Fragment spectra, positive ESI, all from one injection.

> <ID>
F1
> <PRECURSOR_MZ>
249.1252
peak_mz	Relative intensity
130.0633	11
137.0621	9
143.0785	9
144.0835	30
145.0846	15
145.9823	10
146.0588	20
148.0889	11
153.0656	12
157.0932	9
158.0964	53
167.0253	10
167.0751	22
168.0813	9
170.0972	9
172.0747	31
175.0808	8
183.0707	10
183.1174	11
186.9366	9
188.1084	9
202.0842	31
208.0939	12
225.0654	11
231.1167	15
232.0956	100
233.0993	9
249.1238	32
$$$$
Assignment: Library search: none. Formula: undetermined. Small ions: 170.0972 C12H12N+, 158.0964 C11H12N+. Retention time: 120 s.

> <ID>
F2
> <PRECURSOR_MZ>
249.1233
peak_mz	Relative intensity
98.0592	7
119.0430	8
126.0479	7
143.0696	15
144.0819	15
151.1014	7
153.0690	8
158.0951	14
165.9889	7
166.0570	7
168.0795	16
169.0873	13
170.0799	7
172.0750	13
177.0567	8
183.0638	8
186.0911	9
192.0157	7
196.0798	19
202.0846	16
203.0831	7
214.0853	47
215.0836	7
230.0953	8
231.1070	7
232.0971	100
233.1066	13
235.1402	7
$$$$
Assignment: Tentative composition C13H17N2O3+. Retention time: 118 s.

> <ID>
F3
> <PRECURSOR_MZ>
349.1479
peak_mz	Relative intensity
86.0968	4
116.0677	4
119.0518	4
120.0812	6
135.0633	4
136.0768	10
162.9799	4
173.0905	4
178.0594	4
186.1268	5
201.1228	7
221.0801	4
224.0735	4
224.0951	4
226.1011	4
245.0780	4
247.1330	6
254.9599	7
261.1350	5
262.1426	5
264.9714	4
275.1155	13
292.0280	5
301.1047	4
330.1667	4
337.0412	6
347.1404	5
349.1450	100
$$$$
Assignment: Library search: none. Formula: undetermined. Small ions: 120.0812 C8H10N+, 86.0968 C5H12N+. Commonly read as 120.0812 (phenylalanine immonium), 86.0968 (leucine or isoleucine immonium), though other structures fit. Retention time: 121 s.

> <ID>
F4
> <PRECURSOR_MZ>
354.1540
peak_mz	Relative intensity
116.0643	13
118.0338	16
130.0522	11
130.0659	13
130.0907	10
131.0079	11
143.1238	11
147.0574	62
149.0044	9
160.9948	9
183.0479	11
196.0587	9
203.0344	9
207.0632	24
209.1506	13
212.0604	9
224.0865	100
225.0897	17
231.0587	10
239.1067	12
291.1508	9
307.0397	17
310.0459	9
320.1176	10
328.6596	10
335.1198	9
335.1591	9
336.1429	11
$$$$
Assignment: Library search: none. Formula: undetermined. Neutral losses: H2O to 336.1429. Small ions: 130.0659 C9H8N+. Retention time: 109 s.

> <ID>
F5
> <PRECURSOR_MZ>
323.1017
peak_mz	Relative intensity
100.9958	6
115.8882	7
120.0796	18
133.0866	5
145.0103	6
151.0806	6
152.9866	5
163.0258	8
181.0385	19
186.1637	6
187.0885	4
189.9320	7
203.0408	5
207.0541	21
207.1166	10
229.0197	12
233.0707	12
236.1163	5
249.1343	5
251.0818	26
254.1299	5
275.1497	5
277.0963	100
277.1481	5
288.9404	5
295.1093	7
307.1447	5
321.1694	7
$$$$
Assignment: Tentative composition C18H15N2O4+. A better scan would help confirm this. Retention time: 115 s.

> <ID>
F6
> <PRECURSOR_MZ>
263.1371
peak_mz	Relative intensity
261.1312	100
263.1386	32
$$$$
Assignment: Tentative composition C12H20N2NaO3+. Another ion of the same compound would help confirm this. Retention time: 116 s.

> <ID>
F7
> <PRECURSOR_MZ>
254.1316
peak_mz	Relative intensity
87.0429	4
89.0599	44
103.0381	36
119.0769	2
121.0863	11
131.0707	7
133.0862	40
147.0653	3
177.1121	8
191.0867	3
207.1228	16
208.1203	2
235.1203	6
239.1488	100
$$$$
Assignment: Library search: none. Formula: undetermined. Retention time: 115 s.

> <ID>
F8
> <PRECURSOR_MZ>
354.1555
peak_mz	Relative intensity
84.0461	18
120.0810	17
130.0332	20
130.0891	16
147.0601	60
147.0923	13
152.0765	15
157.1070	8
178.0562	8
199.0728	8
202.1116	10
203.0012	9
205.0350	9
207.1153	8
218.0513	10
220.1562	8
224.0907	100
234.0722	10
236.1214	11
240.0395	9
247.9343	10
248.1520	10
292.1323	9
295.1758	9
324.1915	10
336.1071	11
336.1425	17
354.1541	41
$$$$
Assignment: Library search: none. Formula: undetermined. Small ions: 147.0923 C9H11N2+, 120.0810 C8H10N+. Commonly read as 120.0810 (phenylalanine immonium), though other structures fit. Retention time: 113 s.

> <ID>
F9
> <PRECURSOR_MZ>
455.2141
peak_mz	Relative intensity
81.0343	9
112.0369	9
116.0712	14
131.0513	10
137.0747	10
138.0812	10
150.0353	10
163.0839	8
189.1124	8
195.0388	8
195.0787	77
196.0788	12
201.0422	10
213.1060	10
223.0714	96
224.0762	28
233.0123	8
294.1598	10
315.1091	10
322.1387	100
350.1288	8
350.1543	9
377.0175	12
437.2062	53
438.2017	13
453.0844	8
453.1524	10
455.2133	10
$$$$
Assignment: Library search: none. Formula: undetermined. Small ions: 116.0712 C5H10NO2+, 81.0343 C5H5O+. Retention time: 121 s.

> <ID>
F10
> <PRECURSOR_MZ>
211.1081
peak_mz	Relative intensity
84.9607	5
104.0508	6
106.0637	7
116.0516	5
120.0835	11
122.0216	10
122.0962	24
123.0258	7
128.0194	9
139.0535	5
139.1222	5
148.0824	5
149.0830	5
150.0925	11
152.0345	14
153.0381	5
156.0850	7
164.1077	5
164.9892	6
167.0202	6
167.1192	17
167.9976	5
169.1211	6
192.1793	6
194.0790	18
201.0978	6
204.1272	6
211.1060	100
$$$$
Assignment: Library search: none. Formula: undetermined. Neutral losses: CO2 to 167.1192, C3H9N to 152.0345. Small ions: 164.1077 C10H14NO+, 122.0962 C8H12N+. Retention time: 121 s.

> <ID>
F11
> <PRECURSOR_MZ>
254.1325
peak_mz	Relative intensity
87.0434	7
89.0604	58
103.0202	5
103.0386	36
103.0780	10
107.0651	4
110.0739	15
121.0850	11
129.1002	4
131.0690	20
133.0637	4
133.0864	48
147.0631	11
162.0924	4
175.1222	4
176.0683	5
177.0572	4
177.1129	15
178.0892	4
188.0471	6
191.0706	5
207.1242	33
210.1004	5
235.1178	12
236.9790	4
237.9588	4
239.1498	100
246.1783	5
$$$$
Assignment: Likely magnesium adduct ion: MgC8H21N3O3Na+. Confidence 0.52. Retention time: 113 s.

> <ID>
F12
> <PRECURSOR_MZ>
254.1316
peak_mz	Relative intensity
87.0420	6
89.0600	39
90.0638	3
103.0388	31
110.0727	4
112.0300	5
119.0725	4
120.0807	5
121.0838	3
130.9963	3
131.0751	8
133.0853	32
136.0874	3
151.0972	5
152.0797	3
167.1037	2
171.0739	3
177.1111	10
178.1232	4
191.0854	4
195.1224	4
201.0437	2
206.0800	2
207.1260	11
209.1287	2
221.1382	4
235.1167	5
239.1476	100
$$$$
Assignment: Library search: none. Formula: undetermined. Retention time: 114 s.

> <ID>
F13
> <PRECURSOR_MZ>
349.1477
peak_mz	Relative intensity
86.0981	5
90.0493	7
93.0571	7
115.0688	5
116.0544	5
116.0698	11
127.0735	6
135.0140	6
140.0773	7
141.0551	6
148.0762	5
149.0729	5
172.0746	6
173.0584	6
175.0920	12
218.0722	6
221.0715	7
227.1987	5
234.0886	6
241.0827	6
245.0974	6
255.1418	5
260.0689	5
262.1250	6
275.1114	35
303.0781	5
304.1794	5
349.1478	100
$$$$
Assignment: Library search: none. Formula: undetermined. Small ions: 141.0551 C7H9O3+. Retention time: 121 s.

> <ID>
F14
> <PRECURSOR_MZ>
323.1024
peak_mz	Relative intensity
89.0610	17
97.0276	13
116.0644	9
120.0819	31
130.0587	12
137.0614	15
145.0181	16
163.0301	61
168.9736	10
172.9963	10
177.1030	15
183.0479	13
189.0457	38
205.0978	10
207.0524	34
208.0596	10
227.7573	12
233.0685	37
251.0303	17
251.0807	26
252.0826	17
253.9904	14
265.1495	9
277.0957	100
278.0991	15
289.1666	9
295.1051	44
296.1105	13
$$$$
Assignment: Tentative composition C18H15N2O4+. A better scan would help confirm this. Retention time: 115 s.

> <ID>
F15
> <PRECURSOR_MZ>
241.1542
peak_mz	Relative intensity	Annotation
86.0962	9	C5H12N+ loss of C7H9NO3
89.0598	100
90.0636	67
91.0707	4
95.0497	6	C6H7O+ loss of C6H14N2O2
107.0670	4
133.0881	44
134.0461	7
134.0914	18
135.0910	6
139.0693	6
141.1136	4
150.0504	4
151.0971	3
153.1029	4	C8H13N2O+ loss of C4H8O2
161.0986	3
175.0751	4
177.1145	4
178.1166	26
198.0855	3
209.0777	4
223.0444	4
223.1234	5
228.0419	3
235.8049	4
239.1453	6
241.1548	11	C12H21N2O3+ (precursor)
$$$$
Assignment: Tentative composition C12H21N2O3+. A better scan would help confirm this. Confidence 0.62. Retention time: 116 s.

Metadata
Source: Homo sapiens
MS platform: maXis impact HD
Method: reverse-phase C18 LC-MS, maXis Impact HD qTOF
Material: stool (fecal swab)
Extract: 90% ethanol-water
Title: American Gut Phase 1 - Metabolomics
